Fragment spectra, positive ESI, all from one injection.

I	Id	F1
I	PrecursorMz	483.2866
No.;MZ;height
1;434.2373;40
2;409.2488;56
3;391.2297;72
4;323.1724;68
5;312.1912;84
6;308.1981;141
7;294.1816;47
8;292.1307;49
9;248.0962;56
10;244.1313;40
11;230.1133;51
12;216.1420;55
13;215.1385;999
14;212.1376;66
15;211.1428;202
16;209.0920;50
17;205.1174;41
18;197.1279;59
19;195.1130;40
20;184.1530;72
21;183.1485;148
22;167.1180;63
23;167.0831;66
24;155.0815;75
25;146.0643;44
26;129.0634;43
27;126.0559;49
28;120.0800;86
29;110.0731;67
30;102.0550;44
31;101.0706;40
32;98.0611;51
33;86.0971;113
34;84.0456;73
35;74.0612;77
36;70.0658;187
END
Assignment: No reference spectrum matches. Candidate ion formulas, none certain: C25H43N2O5S+ (score 0.13, explains 88%). By mass alone: 98.0611 C5H8NO+, 86.0971 C5H12N+, 74.0612 C3H8NO+, 70.0658 C4H8N+. Commonly read as 70.0658 (proline immonium), though other structures fit. Observed at 3.3 min.

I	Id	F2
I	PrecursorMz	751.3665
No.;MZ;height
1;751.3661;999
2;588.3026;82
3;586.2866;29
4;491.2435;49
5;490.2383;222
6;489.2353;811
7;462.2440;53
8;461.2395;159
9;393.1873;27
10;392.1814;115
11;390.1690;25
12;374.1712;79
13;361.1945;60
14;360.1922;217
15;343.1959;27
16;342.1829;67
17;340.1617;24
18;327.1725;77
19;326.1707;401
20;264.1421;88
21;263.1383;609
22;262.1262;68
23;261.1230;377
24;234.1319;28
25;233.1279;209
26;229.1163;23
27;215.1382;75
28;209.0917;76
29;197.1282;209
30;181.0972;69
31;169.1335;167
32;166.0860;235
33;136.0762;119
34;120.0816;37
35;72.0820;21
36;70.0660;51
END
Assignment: Likely CC(C)C(NC(=O)C1CCCN1C(=O)C(N)Cc1ccc(O)cc1)C(=O)NC(CCC(=O)O)C(=O)N1CCCC1C(=O)NC(Cc1ccccc1)C(=O)O or a close isomer (C38H50N6O10, [M+H]+). Likely class: Carboxylic acids and derivatives. Estimated probability 0.78. Observed at 3.2 min.
Peak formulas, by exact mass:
- 751.3661 = C38H51N6O10+ (precursor)
- 392.1814 = C19H26N3O6+
- 326.1707 = C15H24N3O5+
- 263.1383 = C14H19N2O3+
- 261.1230 = C14H17N2O3+
- 233.1279 = C13H17N2O2+
- 215.1382 = C10H19N2O3+
- 209.0917 = C10H13N2O3+
- 197.1282 = C10H17N2O2+
- 181.0972 = C9H13N2O2+
- 169.1335 = C9H17N2O+
- 166.0860 = C9H12NO2+
- 136.0762 = C8H10NO+
- 120.0816 = C8H10N+
- 70.0660 = C4H8N+
Ranked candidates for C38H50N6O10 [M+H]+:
- CC(C)C(NC(=O)C1CCCN1C(=O)C(N)Cc1ccc(O)cc1)C(=O)NC(CCC(=O)O)C(=O)N1CCCC1C(=O)NC(Cc1ccccc1)C(=O)O, p=0.78
- none of these, p=0.22

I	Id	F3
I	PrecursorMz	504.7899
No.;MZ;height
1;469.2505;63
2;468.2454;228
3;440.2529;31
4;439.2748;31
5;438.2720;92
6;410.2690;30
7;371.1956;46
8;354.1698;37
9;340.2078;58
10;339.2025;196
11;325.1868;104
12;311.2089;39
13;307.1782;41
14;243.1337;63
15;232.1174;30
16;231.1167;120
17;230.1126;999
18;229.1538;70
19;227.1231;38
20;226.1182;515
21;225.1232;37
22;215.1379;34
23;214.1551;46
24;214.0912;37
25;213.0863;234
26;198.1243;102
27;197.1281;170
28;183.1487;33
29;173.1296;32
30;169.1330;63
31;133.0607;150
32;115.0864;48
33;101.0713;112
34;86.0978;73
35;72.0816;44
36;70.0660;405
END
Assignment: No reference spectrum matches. Formula: undetermined. By mass alone: 101.0713 C4H9N2O+, 70.0660 C4H8N+. Commonly read as 70.0660 (proline immonium), though other structures fit. Observed at 3.2 min.

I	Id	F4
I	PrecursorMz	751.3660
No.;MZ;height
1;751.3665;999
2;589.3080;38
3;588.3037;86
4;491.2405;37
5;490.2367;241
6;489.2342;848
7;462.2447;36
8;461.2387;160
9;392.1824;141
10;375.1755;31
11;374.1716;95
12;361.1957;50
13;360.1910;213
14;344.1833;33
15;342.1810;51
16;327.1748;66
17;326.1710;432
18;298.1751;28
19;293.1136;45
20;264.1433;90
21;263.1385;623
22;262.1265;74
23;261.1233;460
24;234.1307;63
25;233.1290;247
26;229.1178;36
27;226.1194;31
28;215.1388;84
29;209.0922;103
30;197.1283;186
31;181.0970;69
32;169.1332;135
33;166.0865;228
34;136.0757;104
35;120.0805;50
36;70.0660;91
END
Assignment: Likely CC(C)C(NC(=O)C1CCCN1C(=O)C(N)Cc1ccc(O)cc1)C(=O)NC(CCC(=O)O)C(=O)N1CCCC1C(=O)NC(Cc1ccccc1)C(=O)O or a close isomer (C38H50N6O10, [M+H]+). Estimated probability 0.77. Observed at 3.2 min.
Peak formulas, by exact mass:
- 751.3665 = C38H51N6O10+ (precursor)
- 360.1910 = C19H26N3O4+
- 342.1810 = C19H24N3O3+
- 326.1710 = C15H24N3O5+
- 263.1385 = C14H19N2O3+
- 261.1233 = C14H17N2O3+
- 233.1290 = C13H17N2O2+
- 215.1388 = C10H19N2O3+
- 209.0922 = C10H13N2O3+
- 197.1283 = C10H17N2O2+
- 181.0970 = C9H13N2O2+
- 169.1332 = C9H17N2O+
- 166.0865 = C9H12NO2+
- 136.0757 = C8H10NO+
- 120.0805 = C8H10N+
- 70.0660 = C4H8N+
Ranked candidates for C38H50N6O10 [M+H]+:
- CC(C)C(NC(=O)C1CCCN1C(=O)C(N)Cc1ccc(O)cc1)C(=O)NC(CCC(=O)O)C(=O)N1CCCC1C(=O)NC(Cc1ccccc1)C(=O)O, p=0.77
- none of these, p=0.23

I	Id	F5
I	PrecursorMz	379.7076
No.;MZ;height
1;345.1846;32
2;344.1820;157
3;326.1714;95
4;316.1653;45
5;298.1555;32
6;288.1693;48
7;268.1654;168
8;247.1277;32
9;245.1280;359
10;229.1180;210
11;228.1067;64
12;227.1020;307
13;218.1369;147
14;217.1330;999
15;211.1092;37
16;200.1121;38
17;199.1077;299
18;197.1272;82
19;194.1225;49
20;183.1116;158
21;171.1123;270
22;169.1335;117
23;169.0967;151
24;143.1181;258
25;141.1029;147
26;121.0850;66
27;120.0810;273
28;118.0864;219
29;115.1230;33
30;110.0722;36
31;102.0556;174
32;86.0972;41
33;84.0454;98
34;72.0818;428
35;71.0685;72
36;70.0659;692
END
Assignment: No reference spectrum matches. Formula: undetermined. By mass alone: 141.1029 C7H13N2O+, 120.0810 C8H10N+, 118.0864 C5H12NO2+, 102.0556 C4H8NO2+, 84.0454 C4H6NO+, 72.0818 C4H10N+, 70.0659 C4H8N+. Commonly read as 120.0810 (phenylalanine immonium), 70.0659 (proline immonium), though other structures fit. Observed at 3.2 min.

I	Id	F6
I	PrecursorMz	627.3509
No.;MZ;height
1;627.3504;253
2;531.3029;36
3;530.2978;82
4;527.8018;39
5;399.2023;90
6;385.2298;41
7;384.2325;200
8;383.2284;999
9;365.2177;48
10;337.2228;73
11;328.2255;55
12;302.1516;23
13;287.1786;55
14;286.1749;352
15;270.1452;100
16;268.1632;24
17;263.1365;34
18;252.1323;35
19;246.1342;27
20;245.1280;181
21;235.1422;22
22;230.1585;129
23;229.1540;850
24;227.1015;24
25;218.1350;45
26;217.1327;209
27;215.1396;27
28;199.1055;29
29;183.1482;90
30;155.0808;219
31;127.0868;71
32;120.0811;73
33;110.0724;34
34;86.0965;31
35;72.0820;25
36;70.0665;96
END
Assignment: Likely Isoleucine, L-prolyl-phenylalanyl-prolylglycyl-prolyl-, CCC(C)C(NC(=O)C1CCCN1C(=O)CNC(=O)C1CCCN1C(=O)C(Cc1ccccc1)NC(=O)C1CCCN1)C(=O)O or a close isomer (C32H46N6O7, [M+H]+). Likely class: Polypeptides. Estimated probability 0.70. Observed at 3.3 min.
Peak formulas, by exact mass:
- 627.3504 = C32H47N6O7+ (precursor)
- 530.2978 = C27H40N5O6+ (loss of C5H7NO)
- 399.2023 = C21H27N4O4+
- 385.2298 = C19H33N2O6+
- 383.2284 = C18H31N4O5+
- 365.2177 = C18H29N4O4+
- 328.2255 = C21H30NO2+
- 286.1749 = C13H24N3O4+
- 270.1452 = C12H20N3O4+
- 245.1280 = C14H17N2O2+
- 229.1540 = C11H21N2O3+
- 217.1327 = C13H17N2O+
- 183.1482 = C10H19N2O+
- 155.0808 = C7H11N2O2+
- 127.0868 = C6H11N2O+
- 120.0811 = C8H10N+
Ranked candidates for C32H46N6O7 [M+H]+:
- Isoleucine, L-prolyl-phenylalanyl-prolylglycyl-prolyl-, CCC(C)C(NC(=O)C1CCCN1C(=O)CNC(=O)C1CCCN1C(=O)C(Cc1ccccc1)NC(=O)C1CCCN1)C(=O)O, p=0.70
- CC(C)CC(NC(=O)C1CCCN1C(=O)CNC(=O)C1CCCN1C(=O)C(Cc1ccccc1)NC(=O)C1CCCN1)C(=O)O (in silico), p=0.03
- none of these, p=0.27

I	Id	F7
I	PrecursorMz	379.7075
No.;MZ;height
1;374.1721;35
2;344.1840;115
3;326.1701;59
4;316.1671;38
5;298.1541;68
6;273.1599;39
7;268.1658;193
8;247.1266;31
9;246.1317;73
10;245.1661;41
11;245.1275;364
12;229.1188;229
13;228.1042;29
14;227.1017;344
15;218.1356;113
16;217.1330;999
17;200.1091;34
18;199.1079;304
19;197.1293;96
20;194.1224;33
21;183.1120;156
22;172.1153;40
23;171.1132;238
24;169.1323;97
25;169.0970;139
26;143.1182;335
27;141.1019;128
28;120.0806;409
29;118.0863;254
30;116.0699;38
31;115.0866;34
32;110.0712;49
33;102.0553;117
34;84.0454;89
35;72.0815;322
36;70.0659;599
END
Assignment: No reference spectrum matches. Formula: undetermined. By mass alone: 120.0806 C8H10N+, 118.0863 C5H12NO2+, 102.0553 C4H8NO2+, 84.0454 C4H6NO+, 72.0815 C4H10N+, 70.0659 C4H8N+. Commonly read as 120.0806 (phenylalanine immonium), 70.0659 (proline immonium), though other structures fit. Observed at 3.2 min.

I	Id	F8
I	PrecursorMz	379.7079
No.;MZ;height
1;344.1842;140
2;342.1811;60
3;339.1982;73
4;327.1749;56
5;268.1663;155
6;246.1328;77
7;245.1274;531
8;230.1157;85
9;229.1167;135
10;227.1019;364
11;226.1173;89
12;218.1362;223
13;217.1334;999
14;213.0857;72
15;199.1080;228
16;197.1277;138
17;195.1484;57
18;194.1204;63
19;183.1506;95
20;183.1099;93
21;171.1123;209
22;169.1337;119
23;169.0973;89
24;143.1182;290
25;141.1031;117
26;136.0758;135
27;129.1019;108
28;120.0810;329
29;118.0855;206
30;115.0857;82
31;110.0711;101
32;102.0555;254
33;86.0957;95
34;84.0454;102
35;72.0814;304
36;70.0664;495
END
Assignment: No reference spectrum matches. Formula: undetermined. By mass alone: 141.1031 C7H13N2O+, 120.0810 C8H10N+, 118.0855 C5H12NO2+, 115.0857 C5H11N2O+, 102.0555 C4H8NO2+, 86.0957 C5H12N+, 84.0454 C4H6NO+, 72.0814 C4H10N+. Commonly read as 120.0810 (phenylalanine immonium), though other structures fit. Observed at 3.1 min.

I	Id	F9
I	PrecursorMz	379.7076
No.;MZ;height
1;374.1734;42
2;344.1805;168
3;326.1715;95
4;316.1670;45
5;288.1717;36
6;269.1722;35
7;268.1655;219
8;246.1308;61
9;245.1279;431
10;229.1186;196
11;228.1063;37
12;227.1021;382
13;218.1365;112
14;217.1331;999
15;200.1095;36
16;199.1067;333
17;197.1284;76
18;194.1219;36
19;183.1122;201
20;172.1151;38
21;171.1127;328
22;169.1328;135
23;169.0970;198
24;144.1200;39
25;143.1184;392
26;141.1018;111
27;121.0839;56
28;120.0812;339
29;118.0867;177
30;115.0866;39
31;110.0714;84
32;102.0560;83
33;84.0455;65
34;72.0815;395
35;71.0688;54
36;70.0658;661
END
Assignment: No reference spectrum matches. Formula: undetermined. By mass alone: 143.1184 C7H15N2O+, 120.0812 C8H10N+, 118.0867 C5H12NO2+, 102.0560 C4H8NO2+, 84.0455 C4H6NO+, 72.0815 C4H10N+, 70.0658 C4H8N+. Commonly read as 120.0812 (phenylalanine immonium), 70.0658 (proline immonium), though other structures fit. Observed at 3.2 min.

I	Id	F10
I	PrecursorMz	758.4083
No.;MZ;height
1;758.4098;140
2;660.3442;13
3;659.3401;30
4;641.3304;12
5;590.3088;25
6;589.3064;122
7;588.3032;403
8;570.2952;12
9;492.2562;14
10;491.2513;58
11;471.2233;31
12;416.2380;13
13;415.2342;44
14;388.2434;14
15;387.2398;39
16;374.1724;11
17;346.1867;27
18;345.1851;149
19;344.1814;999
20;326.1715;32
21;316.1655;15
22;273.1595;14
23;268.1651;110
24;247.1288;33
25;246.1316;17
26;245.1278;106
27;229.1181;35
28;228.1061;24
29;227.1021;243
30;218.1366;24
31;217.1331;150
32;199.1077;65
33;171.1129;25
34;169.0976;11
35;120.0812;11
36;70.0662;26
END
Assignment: C37H56N7O10+; most likely C37H55N7O10 as [M+H]+. No structure assigned. Likely class: Carboxylic acids and derivatives. Estimated probability 0.88. Observed at 3.2 min.
Peak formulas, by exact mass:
- 758.4098 = C37H56N7O10+ (precursor)
- 268.1651 = C13H22N3O3+
- 245.1278 = C14H17N2O2+
- 217.1331 = C13H17N2O+
- 199.1077 = C9H15N2O3+
Ranked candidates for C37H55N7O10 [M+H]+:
- CC(NC(=O)C(N)C(C)C)C(=O)N1CCCC1C(=O)NC(Cc1ccccc1)C(=O)N1CCCC1C(=O)NC(CCC(=O)O)C(=O)NC(C(=O)O)C(C)C (in silico), p=0.22
- none of these, p=0.78

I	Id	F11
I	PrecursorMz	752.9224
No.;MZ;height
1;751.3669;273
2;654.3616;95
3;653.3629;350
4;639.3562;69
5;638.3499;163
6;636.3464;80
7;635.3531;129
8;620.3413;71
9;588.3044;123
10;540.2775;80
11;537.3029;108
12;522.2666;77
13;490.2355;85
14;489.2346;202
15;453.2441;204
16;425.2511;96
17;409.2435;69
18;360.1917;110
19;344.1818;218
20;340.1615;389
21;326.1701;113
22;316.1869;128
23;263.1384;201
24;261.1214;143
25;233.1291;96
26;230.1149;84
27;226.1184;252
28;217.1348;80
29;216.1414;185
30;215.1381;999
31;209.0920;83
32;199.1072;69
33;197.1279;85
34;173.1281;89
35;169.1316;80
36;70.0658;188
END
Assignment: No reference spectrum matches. Formula: undetermined. By mass alone: 70.0658 C4H8N+. Commonly read as 70.0658 (proline immonium), though other structures fit. Observed at 3.3 min.

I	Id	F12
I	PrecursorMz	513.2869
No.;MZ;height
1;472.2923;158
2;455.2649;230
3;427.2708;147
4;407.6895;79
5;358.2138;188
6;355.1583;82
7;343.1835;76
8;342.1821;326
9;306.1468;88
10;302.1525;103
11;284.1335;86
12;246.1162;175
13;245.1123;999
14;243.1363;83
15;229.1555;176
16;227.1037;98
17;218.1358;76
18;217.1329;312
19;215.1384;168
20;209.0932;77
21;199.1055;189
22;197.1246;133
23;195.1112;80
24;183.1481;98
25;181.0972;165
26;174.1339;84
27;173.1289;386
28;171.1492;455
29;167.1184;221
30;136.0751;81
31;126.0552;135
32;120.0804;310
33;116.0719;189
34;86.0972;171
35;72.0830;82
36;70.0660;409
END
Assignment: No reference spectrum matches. Formula: undetermined. By mass alone: 167.1184 C9H15N2O+, 120.0804 C8H10N+, 86.0972 C5H12N+, 70.0660 C4H8N+. Commonly read as 120.0804 (phenylalanine immonium), 86.0972 (leucine or isoleucine immonium), 70.0660 (proline immonium), though other structures fit. Observed at 3.3 min.

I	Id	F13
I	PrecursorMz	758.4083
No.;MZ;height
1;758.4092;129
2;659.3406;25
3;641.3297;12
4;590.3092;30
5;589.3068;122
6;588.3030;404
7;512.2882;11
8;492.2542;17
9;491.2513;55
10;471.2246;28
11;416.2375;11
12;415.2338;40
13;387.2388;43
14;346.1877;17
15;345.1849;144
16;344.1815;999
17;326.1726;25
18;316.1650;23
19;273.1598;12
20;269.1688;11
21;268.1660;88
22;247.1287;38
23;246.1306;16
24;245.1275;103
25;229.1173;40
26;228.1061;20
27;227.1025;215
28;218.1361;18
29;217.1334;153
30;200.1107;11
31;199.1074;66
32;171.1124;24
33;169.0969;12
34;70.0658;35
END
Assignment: C37H56N7O10+; most likely C37H55N7O10 as [M+H]+. No structure assigned. Likely class: Carboxylic acids and derivatives. Estimated probability 0.88. Observed at 3.2 min.
Peak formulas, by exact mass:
- 758.4092 = C37H56N7O10+ (precursor)
- 268.1660 = C13H22N3O3+
- 245.1275 = C14H17N2O2+
- 217.1334 = C13H17N2O+
- 199.1074 = C9H15N2O3+
Ranked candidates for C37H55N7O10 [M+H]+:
- CC(NC(=O)C(N)C(C)C)C(=O)N1CCCC1C(=O)NC(Cc1ccccc1)C(=O)N1CCCC1C(=O)NC(CCC(=O)O)C(=O)NC(C(=O)O)C(C)C (in silico), p=0.22
- none of these, p=0.78

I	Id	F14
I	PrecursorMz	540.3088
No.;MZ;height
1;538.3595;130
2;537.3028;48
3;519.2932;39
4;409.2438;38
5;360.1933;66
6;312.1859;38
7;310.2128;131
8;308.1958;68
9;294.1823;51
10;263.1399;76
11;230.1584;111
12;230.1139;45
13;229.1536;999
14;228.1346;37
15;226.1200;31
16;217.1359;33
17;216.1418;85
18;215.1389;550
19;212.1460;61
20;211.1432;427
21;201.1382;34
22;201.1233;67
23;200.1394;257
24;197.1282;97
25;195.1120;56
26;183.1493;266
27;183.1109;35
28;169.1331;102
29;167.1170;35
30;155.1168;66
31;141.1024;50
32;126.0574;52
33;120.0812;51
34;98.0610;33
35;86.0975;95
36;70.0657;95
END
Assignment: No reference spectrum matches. Formula: undetermined. By mass alone: 120.0812 C8H10N+, 86.0975 C5H12N+, 70.0657 C4H8N+. Observed at 3.2 min.

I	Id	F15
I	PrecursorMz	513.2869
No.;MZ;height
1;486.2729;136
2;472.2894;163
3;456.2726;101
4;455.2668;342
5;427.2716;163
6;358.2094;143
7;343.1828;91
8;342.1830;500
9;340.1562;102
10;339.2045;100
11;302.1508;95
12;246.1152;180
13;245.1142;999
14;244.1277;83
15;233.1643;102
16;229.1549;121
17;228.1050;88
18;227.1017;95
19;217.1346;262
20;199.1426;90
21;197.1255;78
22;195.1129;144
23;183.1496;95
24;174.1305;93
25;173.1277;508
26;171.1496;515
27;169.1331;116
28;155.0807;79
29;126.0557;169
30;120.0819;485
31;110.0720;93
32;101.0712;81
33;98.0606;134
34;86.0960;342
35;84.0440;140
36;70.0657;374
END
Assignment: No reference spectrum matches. Formula: undetermined. By mass alone: 126.0557 C6H8NO2+, 101.0712 C4H9N2O+, 98.0606 C5H8NO+, 86.0960 C5H12N+, 84.0440 C4H6NO+, 70.0657 C4H8N+. Commonly read as 86.0960 (leucine or isoleucine immonium), 70.0657 (proline immonium), though other structures fit. Observed at 3.3 min.

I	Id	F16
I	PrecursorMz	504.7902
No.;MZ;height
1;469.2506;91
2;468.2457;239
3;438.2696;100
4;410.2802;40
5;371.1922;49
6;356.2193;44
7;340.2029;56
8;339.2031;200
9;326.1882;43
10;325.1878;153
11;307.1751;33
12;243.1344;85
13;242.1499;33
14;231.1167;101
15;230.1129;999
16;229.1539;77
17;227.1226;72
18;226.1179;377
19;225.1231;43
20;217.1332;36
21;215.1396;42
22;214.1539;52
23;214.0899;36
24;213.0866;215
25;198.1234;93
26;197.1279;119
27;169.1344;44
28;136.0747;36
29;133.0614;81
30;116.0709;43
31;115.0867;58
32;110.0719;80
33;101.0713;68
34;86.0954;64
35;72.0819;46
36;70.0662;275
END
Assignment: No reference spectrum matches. Formula: undetermined. By mass alone: 115.0867 C5H11N2O+, 101.0713 C4H9N2O+, 86.0954 C5H12N+, 70.0662 C4H8N+. Commonly read as 70.0662 (proline immonium), though other structures fit. Observed at 3.1 min.

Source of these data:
MS platform: impact
Preparation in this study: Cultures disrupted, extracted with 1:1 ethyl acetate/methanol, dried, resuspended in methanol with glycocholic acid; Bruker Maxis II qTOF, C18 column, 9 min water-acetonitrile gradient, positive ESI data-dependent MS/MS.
Time: 72 h
Setting: static 24-well plate, 37 C
Medium: LB
Run type: medium control
Project: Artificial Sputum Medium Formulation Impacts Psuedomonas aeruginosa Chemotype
